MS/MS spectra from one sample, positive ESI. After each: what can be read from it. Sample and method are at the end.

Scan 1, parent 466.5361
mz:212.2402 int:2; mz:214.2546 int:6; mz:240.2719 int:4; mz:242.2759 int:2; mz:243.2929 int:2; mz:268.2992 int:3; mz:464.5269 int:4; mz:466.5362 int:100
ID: Ion formula C32H68N+; adduct and structure open. A better scan would help confirm this. Retention 9.7 min.

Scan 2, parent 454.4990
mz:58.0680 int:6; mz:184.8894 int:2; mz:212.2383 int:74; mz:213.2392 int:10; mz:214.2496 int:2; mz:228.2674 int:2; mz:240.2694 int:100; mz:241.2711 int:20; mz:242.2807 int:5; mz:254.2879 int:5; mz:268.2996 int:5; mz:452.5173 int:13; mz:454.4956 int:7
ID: Tentative composition C30H64NO+. Retention 9.1 min.
Peak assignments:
- 454.4956 precursor
- 268.2996 C18H38N+
- 240.2694 C16H34N+
- 212.2383 C14H30N+

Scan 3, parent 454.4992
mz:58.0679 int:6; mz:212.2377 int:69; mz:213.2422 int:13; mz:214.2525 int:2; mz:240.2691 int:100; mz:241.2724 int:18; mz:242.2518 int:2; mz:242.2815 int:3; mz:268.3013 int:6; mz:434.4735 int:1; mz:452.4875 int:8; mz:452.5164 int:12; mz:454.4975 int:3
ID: Tentative composition C30H64NO+. Retention 10.5 min.
Peak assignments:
- 454.4975 precursor
- 268.3013 C18H38N+
- 240.2691 C16H34N+
- 212.2377 C14H30N+

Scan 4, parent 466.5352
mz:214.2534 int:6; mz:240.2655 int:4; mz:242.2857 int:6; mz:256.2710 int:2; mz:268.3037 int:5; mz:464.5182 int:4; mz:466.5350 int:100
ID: Ion formula C32H68N+; adduct and structure open. Retention 9.8 min.

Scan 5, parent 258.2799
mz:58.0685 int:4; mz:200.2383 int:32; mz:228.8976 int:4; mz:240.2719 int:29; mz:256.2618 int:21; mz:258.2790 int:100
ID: Ion formula C16H36NO+; adduct and structure open. Retention 11.0 min.

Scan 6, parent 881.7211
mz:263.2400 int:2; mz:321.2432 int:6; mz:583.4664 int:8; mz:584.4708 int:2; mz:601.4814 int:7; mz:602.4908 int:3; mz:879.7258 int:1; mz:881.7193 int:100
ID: Tentatively CCCCCCC(O)CC=CCCCCCCCC(=O)OC(CC=CCCCCCCCC(=O)OC(CC=CCCCCCCCC(=O)O)CCCCCC)CCCCCC or a related isomer (C54H98O7, [M+Na]+). This ion alone may not settle the call. Retention 10.5 min.
Peak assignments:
- 881.7193 precursor
- 583.4664 C36H64NaO4+
- 321.2432 C20H33O3+

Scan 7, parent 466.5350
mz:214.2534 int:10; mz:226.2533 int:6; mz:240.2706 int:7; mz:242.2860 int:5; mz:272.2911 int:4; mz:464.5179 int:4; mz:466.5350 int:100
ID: Ion formula C32H68N+; adduct and structure open. Retention 9.6 min.

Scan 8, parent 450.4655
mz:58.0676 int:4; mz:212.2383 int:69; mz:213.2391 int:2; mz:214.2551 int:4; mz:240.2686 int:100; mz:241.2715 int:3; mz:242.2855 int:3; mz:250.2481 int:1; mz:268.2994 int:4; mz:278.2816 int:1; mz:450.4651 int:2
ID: Tentative composition C30H60NO+. Retention 10.4 min.
Peak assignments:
- 450.4651 precursor
- 240.2686 C16H34N+
- 212.2383 C14H30N+

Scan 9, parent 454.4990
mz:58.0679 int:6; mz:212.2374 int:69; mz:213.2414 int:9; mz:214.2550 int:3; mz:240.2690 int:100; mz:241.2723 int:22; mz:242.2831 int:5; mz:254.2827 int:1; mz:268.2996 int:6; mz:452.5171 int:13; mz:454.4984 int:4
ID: Tentative composition C30H64NO+. Retention 9.5 min.
Peak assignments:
- 454.4984 precursor
- 268.2996 C18H38N+
- 242.2831 C16H36N+
- 240.2690 C16H34N+
- 212.2374 C14H30N+

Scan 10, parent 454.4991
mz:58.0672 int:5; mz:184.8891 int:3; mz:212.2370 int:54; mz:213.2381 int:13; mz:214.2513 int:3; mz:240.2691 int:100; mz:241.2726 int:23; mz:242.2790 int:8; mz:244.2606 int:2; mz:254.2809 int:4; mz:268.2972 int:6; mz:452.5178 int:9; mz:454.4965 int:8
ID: Tentative composition C30H64NO+. Retention 9.1 min.
Peak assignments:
- 454.4965 precursor
- 240.2691 C16H34N+
- 212.2370 C14H30N+

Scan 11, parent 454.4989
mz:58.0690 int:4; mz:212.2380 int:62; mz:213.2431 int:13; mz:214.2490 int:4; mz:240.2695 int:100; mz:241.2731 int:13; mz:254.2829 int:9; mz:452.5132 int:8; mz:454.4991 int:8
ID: Tentative composition C30H64NO+. Retention 8.8 min.
Peak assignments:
- 454.4991 precursor
- 254.2829 C17H36N+
- 240.2695 C16H34N+
- 212.2380 C14H30N+

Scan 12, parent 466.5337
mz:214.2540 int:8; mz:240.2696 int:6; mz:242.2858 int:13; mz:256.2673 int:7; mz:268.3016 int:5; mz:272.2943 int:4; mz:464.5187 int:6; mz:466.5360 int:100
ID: Ion formula C32H68N+; adduct and structure open. Retention 9.5 min.

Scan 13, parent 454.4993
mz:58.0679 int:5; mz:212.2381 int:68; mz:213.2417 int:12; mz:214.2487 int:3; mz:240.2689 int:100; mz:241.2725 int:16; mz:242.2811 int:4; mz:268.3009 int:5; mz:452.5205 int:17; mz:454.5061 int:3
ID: Tentative composition C30H64NO+. Retention 10.0 min.
Peak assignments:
- 268.3009 C18H38N+
- 240.2689 C16H34N+
- 212.2381 C14H30N+

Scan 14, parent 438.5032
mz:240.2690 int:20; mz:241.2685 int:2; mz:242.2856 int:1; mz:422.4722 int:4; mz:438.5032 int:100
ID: Tentatively Dimethyl-ditetradecylammonium, CCCCCCCCCCCCCC[N+](C)(C)CCCCCCCCCCCCCC or a related isomer (C30H64N, [M]+). Class: Organonitrogen compounds. Retention 9.0 min.
Peak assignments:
- 438.5032 precursor
- 422.4722 C29H60N+ (CH4 lost)
- 242.2856 C16H36N+
- 240.2690 C16H34N+
Structure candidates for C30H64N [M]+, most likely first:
- Dimethyl-ditetradecylammonium, CCCCCCCCCCCCCC[N+](C)(C)CCCCCCCCCCCCCC: 0.58
- dimethyl-bis(12-methyltridecyl)azanium, CC(C)CCCCCCCCCCC[N+](C)(C)CCCCCCCCCCCC(C)C: 0.06
- dihexyl-di(nonyl)azanium, CCCCCCCCC[N+](CCCCCC)(CCCCCC)CCCCCCCCC: 0.05
- didecyl(dipentyl)azanium, CCCCCCCCCC[N+](CCCCC)(CCCCC)CCCCCCCCCC: 0.04
- didodecyl(dipropyl)azanium, CCCCCCCCCCCC[N+](CCC)(CCC)CCCCCCCCCCCC: 0.03
- something else: 0.24

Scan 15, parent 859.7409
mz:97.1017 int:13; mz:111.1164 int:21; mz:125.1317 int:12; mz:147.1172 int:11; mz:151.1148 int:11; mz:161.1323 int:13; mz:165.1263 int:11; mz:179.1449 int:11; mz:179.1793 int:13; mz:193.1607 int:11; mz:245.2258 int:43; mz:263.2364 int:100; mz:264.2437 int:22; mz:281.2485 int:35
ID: Tentatively CCCCCCC(O)CC=CCCCCCCCC(=O)OC(CC=CCCCCCCCC(=O)OC(CC=CCCCCCCCC(=O)O)CCCCCC)CCCCCC or a related isomer (C54H98O7, [M+H]+). Retention 10.5 min.
Peak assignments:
- 281.2485 C18H33O2+
- 263.2364 C18H31O+
- 245.2258 C18H29+
- 179.1793 C13H23+
- 165.1263 C11H17O+
- 161.1323 C12H17+
- 147.1172 C11H15+
- 125.1317 C9H17+
- 111.1164 C8H15+
- 97.1017 C7H13+
Structure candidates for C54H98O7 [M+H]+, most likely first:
- CCCCCCC(O)CC=CCCCCCCCC(=O)OC(CC=CCCCCCCCC(=O)OC(CC=CCCCCCCCC(=O)O)CCCCCC)CCCCCC: 0.21
- CCCCCC(O)CC=CCCCCCCCCC(=O)OC(CC=CCCCCCCCCC(=O)OC(CC=CCCCCCCCCC(=O)O)CCCCC)CCCCC: 0.14
- CCCCCC=CCC(O)CCCCCCCCC(=O)OC(CC=CCCCCC)CCCCCCCCC(=O)OC(CC=CCCCCC)CCCCCCCCC(=O)O: 0.04
- something else: 0.61

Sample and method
Source given for the study: food metagenome
Mass spectrometer: maXis
Study design: Untargeted LC-MS/MS metabolomics of non-fermented liquid foods and beverages such as sauces, juices, milks and sodas, from the Global FoodOmics project. Samples are ethanol extracts of diverse food items, with blanks and a standard mix as controls.
Preparation in this study: Standard ethanol extraction of liquid foods; C18 reversed-phase UHPLC on a Bruker maXis Impact, positive polarity data-dependent MS/MS.
Sample: extract: ethanol; method: C18 RP-UHPLC, positive mode, maXis Impact; material: Milk_cows_fluid_whole
Dataset: GFOP - Food - Plate8 normalLQ
Accession: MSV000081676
